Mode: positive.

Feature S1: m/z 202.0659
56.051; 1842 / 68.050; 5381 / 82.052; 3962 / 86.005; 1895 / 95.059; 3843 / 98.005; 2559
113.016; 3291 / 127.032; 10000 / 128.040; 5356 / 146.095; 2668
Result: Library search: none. No confident formula. By mass alone: 68.050 C4H6N+, 56.051 C3H6N+. Retention 97 s.

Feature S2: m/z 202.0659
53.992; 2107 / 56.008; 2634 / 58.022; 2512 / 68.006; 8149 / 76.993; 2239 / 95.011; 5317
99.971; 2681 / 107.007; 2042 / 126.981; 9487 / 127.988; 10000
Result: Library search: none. No confident formula. Precursor loses C6H10O4 to 56.008. Retention 99 s.

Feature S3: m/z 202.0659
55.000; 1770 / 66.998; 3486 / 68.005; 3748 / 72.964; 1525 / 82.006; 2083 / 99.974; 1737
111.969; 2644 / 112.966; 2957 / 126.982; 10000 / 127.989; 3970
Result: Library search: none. No confident formula. Retention 99 s.

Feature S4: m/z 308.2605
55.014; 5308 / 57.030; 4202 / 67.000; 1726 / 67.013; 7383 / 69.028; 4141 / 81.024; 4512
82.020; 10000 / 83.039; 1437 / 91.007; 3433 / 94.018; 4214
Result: Ion formula probably C19H34NO2+. A better scan would help confirm this. Some main peaks are unassigned, so the spectrum may be mixed. Retention 103 s.

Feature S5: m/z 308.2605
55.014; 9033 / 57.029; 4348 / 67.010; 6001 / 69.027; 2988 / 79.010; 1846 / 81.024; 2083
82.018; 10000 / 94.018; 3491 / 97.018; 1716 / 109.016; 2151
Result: Ion formula probably C19H34NO2+. A better scan would help confirm this. Some main peaks are unassigned, so the spectrum may be mixed. Retention 106 s.

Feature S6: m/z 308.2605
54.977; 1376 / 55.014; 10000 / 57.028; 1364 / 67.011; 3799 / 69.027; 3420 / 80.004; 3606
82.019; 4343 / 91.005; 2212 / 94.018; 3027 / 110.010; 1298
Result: Ion formula probably C19H34NO2+. A better scan would help confirm this. Some main peaks are unassigned, so the spectrum may be mixed. Retention 107 s.

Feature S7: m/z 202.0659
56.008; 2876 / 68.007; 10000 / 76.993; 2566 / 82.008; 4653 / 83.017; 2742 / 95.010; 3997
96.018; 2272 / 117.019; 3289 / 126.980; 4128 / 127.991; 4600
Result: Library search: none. No confident formula. Precursor loses C6H10O4 to 56.008. Retention 111 s.

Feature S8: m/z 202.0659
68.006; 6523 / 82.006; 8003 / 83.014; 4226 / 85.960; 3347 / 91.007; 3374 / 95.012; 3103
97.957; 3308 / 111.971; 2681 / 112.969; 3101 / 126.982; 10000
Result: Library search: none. No confident formula. By mass alone: 83.014 C4H3O2+. Retention 113 s.

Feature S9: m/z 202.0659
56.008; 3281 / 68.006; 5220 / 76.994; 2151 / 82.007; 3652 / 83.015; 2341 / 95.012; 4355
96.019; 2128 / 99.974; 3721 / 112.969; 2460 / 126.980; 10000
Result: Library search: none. No confident formula. Precursor loses C6H10O4 to 56.008. Retention 115 s.

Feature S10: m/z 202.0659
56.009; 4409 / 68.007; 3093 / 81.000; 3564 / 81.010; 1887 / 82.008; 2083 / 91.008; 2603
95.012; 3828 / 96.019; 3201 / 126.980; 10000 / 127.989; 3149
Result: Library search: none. No confident formula. Precursor loses C6H10O4 to 56.009. Retention 117 s.

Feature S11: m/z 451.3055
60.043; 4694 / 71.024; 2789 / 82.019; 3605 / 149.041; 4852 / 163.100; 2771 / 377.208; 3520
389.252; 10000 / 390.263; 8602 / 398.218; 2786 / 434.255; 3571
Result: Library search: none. No confident formula. By mass alone: 71.024 C2H3N2O+. Retention 149 s.

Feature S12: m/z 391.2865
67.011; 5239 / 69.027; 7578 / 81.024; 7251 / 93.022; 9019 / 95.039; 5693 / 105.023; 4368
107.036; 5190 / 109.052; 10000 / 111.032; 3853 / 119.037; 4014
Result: Ion formula probably C24H39O4+. A better scan would help confirm this. Some main peaks are unassigned, so the spectrum may be mixed. Retention 154 s.

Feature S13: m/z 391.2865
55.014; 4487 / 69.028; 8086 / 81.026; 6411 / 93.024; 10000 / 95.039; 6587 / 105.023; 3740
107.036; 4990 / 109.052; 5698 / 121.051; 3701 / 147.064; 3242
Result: Ion formula probably C24H39O4+. A better scan would help confirm this. Some main peaks are unassigned, so the spectrum may be mixed. Retention 158 s.

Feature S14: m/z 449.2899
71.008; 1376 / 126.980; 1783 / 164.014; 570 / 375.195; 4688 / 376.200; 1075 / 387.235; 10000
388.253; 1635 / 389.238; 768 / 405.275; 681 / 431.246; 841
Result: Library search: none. Formula candidates: C27H37N4O2+, score 0.11. Retention 160 s.

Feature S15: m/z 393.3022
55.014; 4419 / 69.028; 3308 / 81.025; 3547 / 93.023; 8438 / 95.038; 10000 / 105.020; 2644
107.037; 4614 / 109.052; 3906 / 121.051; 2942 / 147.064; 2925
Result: Ion formula probably C24H41O4+. A better scan would help confirm this. Some main peaks are unassigned, so the spectrum may be mixed. Retention 181 s.

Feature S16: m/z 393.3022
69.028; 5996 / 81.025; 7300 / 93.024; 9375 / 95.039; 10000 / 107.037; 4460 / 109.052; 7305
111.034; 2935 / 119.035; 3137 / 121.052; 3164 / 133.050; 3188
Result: Ion formula probably C24H41O4+. A better scan would help confirm this. Some main peaks are unassigned, so the spectrum may be mixed. Retention 184 s.

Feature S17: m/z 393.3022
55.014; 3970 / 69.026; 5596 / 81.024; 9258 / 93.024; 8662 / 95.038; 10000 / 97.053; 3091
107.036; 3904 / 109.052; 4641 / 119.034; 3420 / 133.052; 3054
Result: Ion formula probably C24H41O4+. A better scan would help confirm this. Some main peaks are unassigned, so the spectrum may be mixed. Retention 190 s.

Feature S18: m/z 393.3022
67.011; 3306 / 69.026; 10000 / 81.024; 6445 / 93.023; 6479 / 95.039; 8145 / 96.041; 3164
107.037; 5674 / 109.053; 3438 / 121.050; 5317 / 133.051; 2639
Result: Ion formula probably C24H41O4+. A better scan would help confirm this. Some main peaks are unassigned, so the spectrum may be mixed. Retention 192 s.

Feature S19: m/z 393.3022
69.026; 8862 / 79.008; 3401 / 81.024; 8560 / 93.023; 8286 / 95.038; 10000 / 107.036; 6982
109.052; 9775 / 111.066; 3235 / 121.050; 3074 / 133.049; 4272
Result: Ion formula probably C24H41O4+. A better scan would help confirm this. Some main peaks are unassigned, so the spectrum may be mixed. Retention 194 s.

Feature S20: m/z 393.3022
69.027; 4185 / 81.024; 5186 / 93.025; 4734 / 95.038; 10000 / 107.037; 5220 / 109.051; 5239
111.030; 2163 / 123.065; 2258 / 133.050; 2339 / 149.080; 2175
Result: Ion formula probably C24H41O4+. A better scan would help confirm this. Some main peaks are unassigned, so the spectrum may be mixed. Retention 195 s.

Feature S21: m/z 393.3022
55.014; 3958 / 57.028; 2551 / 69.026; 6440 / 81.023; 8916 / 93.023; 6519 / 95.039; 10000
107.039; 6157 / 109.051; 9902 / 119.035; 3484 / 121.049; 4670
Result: Ion formula probably C24H41O4+. A better scan would help confirm this. Some main peaks are unassigned, so the spectrum may be mixed. Retention 197 s.

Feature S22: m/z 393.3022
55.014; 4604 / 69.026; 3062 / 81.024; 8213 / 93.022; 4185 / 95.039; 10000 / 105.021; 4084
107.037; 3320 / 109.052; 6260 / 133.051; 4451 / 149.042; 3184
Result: Ion formula probably C24H41O4+. A better scan would help confirm this. Some main peaks are unassigned, so the spectrum may be mixed. Retention 200 s.

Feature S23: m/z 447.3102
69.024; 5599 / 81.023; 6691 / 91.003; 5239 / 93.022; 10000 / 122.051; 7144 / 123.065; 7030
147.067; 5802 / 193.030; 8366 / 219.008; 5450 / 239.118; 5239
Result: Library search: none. No confident formula. Retention 201 s.

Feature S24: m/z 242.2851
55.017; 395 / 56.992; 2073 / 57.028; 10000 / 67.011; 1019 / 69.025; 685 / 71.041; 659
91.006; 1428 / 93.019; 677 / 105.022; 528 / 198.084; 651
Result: Ion formula probably C16H36N+. A better scan would help confirm this. Some main peaks are unassigned, so the spectrum may be mixed. Retention 202 s.

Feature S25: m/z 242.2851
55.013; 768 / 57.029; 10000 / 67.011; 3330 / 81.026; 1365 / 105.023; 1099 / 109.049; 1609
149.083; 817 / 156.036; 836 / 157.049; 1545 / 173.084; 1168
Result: Ion formula C16H36N+; adduct and structure open. A better scan would help confirm this. Some main peaks are unassigned, so the spectrum may be mixed. Retention 203 s.

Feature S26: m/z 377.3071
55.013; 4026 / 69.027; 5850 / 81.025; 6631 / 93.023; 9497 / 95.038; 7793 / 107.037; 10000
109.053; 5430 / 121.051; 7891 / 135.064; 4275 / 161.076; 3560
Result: Ion formula probably C24H41O3+. A better scan would help confirm this. Some main peaks are unassigned, so the spectrum may be mixed. Retention 205 s.

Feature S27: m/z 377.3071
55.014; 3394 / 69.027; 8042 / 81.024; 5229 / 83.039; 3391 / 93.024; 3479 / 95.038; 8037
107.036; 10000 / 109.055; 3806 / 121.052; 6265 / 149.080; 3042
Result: Ion formula probably C24H41O3+. A better scan would help confirm this. Some main peaks are unassigned, so the spectrum may be mixed. Retention 206 s.

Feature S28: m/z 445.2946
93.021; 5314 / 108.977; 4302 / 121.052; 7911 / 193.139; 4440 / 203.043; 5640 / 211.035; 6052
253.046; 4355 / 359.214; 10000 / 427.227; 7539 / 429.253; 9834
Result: Ion formula probably C27H41O5+. Another ion of the same compound would help confirm this. Some main peaks are unassigned, so the spectrum may be mixed. Retention 209 s.

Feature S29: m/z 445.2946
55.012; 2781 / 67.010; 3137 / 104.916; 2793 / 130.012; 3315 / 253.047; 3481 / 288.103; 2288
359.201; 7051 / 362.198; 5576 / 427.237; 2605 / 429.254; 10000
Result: Ion formula probably C27H41O5+. Another ion of the same compound would help confirm this. Some main peaks are unassigned, so the spectrum may be mixed. Retention 209 s.

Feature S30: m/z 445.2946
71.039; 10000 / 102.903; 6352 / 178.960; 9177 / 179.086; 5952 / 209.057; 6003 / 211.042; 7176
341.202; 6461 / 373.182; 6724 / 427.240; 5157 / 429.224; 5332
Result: Ion formula probably C27H41O5+. Another ion of the same compound would help confirm this. Some main peaks are unassigned, so the spectrum may be mixed. Retention 210 s.

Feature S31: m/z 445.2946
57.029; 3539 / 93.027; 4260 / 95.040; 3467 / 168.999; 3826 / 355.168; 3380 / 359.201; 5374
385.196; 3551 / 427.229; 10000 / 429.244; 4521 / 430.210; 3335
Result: Ion formula probably C27H41O5+. Another ion of the same compound would help confirm this. Some main peaks are unassigned, so the spectrum may be mixed. Retention 210 s.

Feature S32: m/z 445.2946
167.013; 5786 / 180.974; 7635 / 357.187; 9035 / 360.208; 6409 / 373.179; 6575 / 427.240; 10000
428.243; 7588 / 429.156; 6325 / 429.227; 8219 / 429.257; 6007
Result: Ion formula probably C27H41O5+. Another ion of the same compound would help confirm this. Some main peaks are unassigned, so the spectrum may be mixed. Retention 211 s.

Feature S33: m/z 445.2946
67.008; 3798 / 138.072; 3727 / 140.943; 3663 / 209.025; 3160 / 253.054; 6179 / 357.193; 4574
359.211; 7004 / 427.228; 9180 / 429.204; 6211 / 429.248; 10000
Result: Ion formula probably C27H41O5+. Another ion of the same compound would help confirm this. Some main peaks are unassigned, so the spectrum may be mixed. Retention 211 s.

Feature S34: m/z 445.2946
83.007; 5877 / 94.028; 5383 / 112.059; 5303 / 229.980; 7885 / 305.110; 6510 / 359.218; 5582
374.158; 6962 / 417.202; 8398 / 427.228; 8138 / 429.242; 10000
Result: Ion formula probably C27H41O5+. Another ion of the same compound would help confirm this. Some main peaks are unassigned, so the spectrum may be mixed. Retention 212 s.

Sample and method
Study organism: Marine sponges, algae and tunicates
Study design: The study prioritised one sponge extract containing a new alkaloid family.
Sample metadata: material: marine sponge n-BuOH extract; method: UPLC-QTOF MS/MS, Agilent 6545; extract: n-BuOH partition of EtOH extract
Project: Marine Specimens Lab
